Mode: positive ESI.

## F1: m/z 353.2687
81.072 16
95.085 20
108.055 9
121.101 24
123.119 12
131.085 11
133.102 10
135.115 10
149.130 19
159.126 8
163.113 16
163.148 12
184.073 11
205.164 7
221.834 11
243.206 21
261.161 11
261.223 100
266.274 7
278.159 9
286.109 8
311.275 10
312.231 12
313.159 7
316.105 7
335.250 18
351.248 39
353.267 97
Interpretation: Ion formula C21H37O4+; adduct and structure open. tR 343 s.

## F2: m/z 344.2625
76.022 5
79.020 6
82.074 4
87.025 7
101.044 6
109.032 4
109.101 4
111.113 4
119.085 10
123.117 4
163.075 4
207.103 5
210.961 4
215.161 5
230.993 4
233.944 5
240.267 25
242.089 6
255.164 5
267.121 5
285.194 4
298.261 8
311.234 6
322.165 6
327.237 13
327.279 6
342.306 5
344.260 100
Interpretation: Precursor loses NH3 to 327.237. Low-mass fragments fit 123.117 C9H15+, 119.085 C9H11+, 109.101 C8H13+. No formula scored well. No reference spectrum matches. tR 343 s.

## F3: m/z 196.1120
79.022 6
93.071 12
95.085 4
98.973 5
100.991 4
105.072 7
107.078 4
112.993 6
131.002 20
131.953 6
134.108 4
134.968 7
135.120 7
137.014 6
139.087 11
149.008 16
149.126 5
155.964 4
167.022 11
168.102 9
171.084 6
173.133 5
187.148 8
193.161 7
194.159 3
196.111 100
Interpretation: No formula scored well. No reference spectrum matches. tR 343 s.

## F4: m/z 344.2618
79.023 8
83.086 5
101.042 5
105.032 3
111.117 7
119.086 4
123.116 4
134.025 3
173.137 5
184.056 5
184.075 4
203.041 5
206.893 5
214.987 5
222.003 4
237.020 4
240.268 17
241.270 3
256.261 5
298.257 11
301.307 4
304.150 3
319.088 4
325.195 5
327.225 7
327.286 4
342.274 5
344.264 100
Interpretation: Precursor loses CH2O2 to 298.257. Low-mass fragments fit 119.086 C9H11+, 111.117 C8H15+, 83.086 C6H11+. No formula scored well. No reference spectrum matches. tR 344 s.

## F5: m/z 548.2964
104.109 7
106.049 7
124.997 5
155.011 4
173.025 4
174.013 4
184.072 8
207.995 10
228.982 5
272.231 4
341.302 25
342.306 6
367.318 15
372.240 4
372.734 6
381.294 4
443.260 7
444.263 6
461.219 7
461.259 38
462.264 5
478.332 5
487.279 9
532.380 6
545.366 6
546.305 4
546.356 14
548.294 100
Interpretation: Ion formula probably C24H48NNaO9P+. tR 345 s.

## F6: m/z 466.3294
127.022 4
132.092 6
142.021 5
155.012 4
183.035 4
201.059 4
235.142 5
242.992 4
244.213 6
261.220 5
285.178 4
294.315 63 C20H40N+
295.314 7
302.158 7
312.326 15 C20H42NO+
315.165 8
317.190 8
323.191 5
334.150 4
337.269 4
405.325 5
425.248 4
448.314 6
449.252 4
450.328 4
451.362 9
464.315 5
466.328 100 precursor
Interpretation: Probably LPE O-18:1, C23H48NO6P, as [M+H]+. Estimated probability 0.70. tR 346 s.

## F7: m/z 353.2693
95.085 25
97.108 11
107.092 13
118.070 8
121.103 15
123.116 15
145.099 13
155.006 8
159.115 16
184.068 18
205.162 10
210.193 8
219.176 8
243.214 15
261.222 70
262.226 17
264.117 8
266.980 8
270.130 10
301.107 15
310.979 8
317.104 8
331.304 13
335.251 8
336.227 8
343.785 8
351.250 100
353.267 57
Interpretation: Low-mass fragments fit 123.116 C9H15+, 95.085 C7H11+. No formula scored well. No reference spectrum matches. tR 347 s.

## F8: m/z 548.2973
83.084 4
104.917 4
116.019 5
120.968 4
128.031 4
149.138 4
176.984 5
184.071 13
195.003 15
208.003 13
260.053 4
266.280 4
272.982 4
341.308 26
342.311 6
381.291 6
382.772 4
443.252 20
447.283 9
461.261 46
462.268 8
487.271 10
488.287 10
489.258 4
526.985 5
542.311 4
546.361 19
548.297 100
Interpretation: Ion formula probably C24H48NNaO9P+. tR 347 s.

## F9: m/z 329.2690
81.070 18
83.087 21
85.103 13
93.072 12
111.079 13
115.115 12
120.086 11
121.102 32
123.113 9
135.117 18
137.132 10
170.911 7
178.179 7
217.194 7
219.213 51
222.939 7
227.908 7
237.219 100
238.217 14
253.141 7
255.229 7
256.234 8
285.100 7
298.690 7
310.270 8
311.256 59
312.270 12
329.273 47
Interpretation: Ion formula C19H37O4+; adduct and structure open. tR 348 s.

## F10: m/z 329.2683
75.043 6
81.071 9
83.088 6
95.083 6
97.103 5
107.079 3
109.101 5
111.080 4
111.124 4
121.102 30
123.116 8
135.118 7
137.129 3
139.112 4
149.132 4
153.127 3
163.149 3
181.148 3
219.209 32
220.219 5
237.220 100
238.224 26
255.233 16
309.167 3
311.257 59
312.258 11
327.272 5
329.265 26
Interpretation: Ion formula C19H37O4+; adduct and structure open. This scan alone may not settle the call. tR 349 s.

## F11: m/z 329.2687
75.045 4 C3H7O2+
81.071 18 C6H9+
82.074 7
83.086 6 C6H11+
95.084 5
97.102 23 C7H13+
109.100 16
111.120 8
121.104 13
135.118 10 C10H15+
137.133 5 C10H17+
163.147 6 C12H19+
171.139 5
219.209 52
220.216 11
237.177 7
237.222 100 C16H29O+ (C3H8O3 lost)
238.224 23
249.174 6
255.231 19 C16H31O2+ (C3H6O2 lost)
256.238 6
291.255 4
309.264 5
311.258 49 C19H35O3+ (H2O lost)
312.256 20
327.270 6
327.392 4
329.269 47 precursor
Interpretation: Tentatively the lipid MG 16:1 (C19H36O4, [M+H]+). This scan alone may not settle the call. Estimated probability 0.54. tR 350 s.

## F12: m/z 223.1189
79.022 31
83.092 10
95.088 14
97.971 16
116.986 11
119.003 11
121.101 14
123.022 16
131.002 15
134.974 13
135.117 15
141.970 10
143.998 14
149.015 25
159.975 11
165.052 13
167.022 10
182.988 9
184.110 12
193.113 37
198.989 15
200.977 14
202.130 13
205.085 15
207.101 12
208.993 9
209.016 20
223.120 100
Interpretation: Low-mass fragments fit 121.101 C9H13+. No formula scored well. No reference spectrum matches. tR 351 s.

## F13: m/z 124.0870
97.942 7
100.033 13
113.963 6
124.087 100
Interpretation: Ion formula probably C6H10N3+. tR 353 s.

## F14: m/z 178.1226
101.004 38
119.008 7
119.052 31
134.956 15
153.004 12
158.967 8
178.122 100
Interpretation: Ion formula probably C11H16NO+. tR 354 s.

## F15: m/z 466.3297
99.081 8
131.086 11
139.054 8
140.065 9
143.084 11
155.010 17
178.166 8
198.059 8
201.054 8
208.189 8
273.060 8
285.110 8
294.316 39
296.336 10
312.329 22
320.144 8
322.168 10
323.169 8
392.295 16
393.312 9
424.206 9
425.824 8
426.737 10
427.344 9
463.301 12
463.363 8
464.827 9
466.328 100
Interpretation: Ion formula probably C23H49NO6P+. This scan alone may not settle the call. tR 358 s.

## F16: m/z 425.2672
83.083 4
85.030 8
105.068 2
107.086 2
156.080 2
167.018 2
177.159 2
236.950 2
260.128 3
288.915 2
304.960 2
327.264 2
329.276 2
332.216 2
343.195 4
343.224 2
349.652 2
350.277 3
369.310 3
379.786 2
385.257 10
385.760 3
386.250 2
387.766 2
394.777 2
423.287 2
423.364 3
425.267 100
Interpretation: Low-mass fragments fit 107.086 C8H11+. No formula scored well. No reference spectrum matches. tR 359 s.

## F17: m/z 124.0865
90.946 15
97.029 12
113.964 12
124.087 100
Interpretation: Ion formula probably C6H10N3+. This scan alone may not settle the call. tR 359 s.

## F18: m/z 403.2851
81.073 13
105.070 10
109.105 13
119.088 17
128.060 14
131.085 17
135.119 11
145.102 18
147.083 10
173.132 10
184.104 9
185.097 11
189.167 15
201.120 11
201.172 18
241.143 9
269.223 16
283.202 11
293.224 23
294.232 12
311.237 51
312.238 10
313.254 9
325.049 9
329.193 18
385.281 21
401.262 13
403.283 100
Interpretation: Ion formula probably C25H39O4+. tR 360 s.

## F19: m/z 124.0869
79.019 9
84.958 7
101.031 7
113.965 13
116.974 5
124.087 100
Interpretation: Ion formula probably C6H10N3+. This scan alone may not settle the call. tR 360 s.

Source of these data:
Source: Mus musculus
Acquired on: maXis
Data set: CalTech murine model autism study
